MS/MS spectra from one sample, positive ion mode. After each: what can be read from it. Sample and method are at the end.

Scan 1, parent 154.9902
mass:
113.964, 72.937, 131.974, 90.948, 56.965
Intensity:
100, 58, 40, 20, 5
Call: Reads as inorganic or metal-containing ion. It comes off at 3.5 min.

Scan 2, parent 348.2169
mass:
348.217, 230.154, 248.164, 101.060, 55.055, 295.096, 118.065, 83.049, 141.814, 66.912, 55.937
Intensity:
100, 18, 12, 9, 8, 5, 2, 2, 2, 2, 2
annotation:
precursor, C15H20NO+, C15H22NO2+, C5H9O2+, C4H7+, -, C8H8N+, C5H7O+, -, -, -
Call: Best ion formula, uncertain: C20H30NO4+. It comes off at 3.6 min.
Candidates for C20H30NO4 [M]+, with the chance of each: O=C(O)CCCCCCCC=Cc1cccc[n+]1CCCCC(=O)O (in silico), p=13%; O=C(O)CCCCCCCC=Cc1ccc[n+](CCCCC(=O)O)c1 (in silico), p=4%; none of these, p=83%

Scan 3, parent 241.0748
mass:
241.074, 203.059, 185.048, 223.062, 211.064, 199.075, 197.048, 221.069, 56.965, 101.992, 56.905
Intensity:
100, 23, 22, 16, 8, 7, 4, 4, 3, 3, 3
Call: Losses from the precursor: HF to 221.069, CH2O to 211.064. No confident formula. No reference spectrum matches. It comes off at 3.7 min.

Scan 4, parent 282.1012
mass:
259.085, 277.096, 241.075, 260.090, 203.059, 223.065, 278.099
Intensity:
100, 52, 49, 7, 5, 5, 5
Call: Reads as metal adduct ion. It comes off at 3.7 min.

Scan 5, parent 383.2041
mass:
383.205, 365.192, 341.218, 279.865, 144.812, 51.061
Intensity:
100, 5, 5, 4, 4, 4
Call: Best ion formula, uncertain: C18H32NaO7+. A better scan would help confirm this. It comes off at 3.4 min.

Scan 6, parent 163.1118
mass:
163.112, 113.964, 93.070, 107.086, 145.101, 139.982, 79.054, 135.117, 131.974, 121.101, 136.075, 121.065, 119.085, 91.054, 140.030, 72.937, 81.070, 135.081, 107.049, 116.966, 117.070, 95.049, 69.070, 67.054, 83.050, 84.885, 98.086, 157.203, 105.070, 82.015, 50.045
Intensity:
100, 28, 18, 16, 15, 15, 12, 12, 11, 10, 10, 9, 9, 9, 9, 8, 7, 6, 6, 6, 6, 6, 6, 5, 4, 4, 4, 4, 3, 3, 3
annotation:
precursor, -, C7H9+, C8H11+, C11H13+, -, C6H7+, C10H15+, -, C9H13+, -, C8H9O+, C9H11+, C7H7+, -, -, C6H9+, C9H11O+, C7H7O+, -, C9H9+, C6H7O+, C5H9+, C5H7+, C5H7O+, -, -, -, C8H9+, -, -
Call: The ion is C11H15O+. It comes off at 3.5 min.

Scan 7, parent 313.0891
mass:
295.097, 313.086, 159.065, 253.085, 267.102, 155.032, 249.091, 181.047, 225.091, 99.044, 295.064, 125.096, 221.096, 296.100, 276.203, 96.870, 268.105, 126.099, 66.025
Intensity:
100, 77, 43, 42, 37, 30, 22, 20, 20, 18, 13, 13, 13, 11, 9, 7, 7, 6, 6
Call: Losses from the precursor: C5H8O4 to 181.047. Low-mass fragments fit 159.065 C7H11O4+, 125.096 C8H13O+, 99.044 C5H7O2+. No confident formula. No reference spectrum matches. It comes off at 3.5 min.

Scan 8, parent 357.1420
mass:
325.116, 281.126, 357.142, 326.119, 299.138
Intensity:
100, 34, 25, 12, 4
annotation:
C16H18N2NaO4+, C15H18N2NaO2+, precursor, -, -
Call: Ion C17H22N2NaO5+, likely [M+Na]+ of C17H22N2O5; structure open. Likely class: Carboxylic acids and derivatives. It comes off at 3.6 min.

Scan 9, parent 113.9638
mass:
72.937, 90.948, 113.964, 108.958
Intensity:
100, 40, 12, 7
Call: Likely iron adduct ion: FeC2H4NO+. It comes off at 3.4 min.

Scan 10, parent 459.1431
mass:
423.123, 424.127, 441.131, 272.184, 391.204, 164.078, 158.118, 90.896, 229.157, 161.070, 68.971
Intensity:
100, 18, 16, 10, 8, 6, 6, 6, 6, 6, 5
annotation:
C27H19O5+, -, -, -, -, -, -, -, -, -, -
Call: Best ion formula, uncertain: C27H23O7+. This ion alone may not settle the call. It comes off at 3.6 min.

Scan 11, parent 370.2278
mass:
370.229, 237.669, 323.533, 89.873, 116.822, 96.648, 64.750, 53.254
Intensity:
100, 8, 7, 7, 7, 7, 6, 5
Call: Best ion formula, uncertain: C18H34NaO6+. The selected precursor is its M+1 isotope peak. It comes off at 3.7 min.

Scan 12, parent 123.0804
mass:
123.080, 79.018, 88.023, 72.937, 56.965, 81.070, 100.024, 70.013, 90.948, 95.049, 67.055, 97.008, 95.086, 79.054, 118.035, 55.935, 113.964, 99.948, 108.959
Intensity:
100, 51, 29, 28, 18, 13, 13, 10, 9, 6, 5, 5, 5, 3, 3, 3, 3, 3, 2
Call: Ion C8H11O+, likely [M+H]+ of C8H10O; structure open. It comes off at 3.6 min.

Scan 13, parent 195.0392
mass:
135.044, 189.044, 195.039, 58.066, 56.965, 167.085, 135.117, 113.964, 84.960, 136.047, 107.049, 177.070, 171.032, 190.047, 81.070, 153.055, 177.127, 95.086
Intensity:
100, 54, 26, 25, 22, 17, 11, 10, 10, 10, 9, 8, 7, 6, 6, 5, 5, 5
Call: No confident formula. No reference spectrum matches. It comes off at 3.6 min.

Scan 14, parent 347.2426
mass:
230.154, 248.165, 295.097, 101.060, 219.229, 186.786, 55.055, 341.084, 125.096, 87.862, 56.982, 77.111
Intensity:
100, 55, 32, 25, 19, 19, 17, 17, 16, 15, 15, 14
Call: Best ion formula, uncertain: C18H35O6+. A better scan would help confirm this. Some main peaks are unassigned, so the spectrum may be mixed. It comes off at 3.6 min.

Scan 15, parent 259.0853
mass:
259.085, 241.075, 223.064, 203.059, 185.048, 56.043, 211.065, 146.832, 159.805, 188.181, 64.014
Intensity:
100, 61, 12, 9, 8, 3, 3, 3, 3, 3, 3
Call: Reads as metal adduct ion. It comes off at 3.7 min.

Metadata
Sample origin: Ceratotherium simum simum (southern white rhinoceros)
MS platform: Q Exactive
Study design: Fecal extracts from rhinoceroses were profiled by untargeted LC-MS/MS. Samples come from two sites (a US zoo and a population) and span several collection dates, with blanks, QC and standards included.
Preparation in this study: Feces extracted with methanol-water (1:1); C18 reverse-phase UHPLC; Thermo Q Exactive, positive ESI, data-dependent LC-MS/MS.
Sex: female
Material: feces
Method: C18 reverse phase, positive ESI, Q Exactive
Health: healthy
Latitude and longitude as deposited: 32.88 N, 117.23 W
Setting: zoo
Extract: methanol-water (1:1)
Project: SD Zoo - Rhino fecal samples 2019
Keywords: Rhino, fecal
Repository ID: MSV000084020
